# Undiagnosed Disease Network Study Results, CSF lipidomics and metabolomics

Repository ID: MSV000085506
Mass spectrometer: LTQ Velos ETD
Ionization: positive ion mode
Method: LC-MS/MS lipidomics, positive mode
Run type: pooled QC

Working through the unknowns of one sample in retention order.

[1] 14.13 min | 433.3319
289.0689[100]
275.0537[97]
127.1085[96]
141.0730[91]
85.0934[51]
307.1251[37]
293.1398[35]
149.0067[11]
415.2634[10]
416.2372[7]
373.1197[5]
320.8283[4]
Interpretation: Ion formula probably C27H45O4+. A better scan would help confirm this. Much of the strong signal is not assigned to this ion.

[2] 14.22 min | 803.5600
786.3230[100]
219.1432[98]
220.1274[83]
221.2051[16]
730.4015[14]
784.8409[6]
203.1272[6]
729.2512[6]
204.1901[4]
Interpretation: Ion formula probably C48H73N4O6+. What was isolated is the M+2 isotope of that ion.

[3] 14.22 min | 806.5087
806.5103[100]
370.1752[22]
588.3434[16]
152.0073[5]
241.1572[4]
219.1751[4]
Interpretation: Main product ions: 241.1572 C15H22NaO+, 152.0073 C3H3N3NaO3+. [M+Na]+ of C48H69N3O6; a weak lead is CC(C)Cc1cc(Cn2c(=O)n(Cc3cc(CC(C)C)c(O)c(C(C)(C)C)c3)c(=O)n(Cc3cc(CC(C)C)c(O)c(C(C)(C)C)c3)c2=O)cc(C(C)(C)C)c1O or something close to it. Estimated probability 0.51.
Chance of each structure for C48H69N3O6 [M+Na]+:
  Irganox 3114, CC(C)(C)c1cc(Cn2c(=O)n(Cc3cc(C(C)(C)C)c(O)c(C(C)(C)C)c3)c(=O)n(Cc3cc(C(C)(C)C)c(O)c(C(C)(C)C)c3)c2=O)cc(C(C)(C)C)c1O, p=30%
  CC(C)Cc1cc(Cn2c(=O)n(Cc3cc(CC(C)C)c(O)c(C(C)(C)C)c3)c(=O)n(Cc3cc(CC(C)C)c(O)c(C(C)(C)C)c3)c2=O)cc(C(C)(C)C)c1O, p=3%
  not listed, p=67%
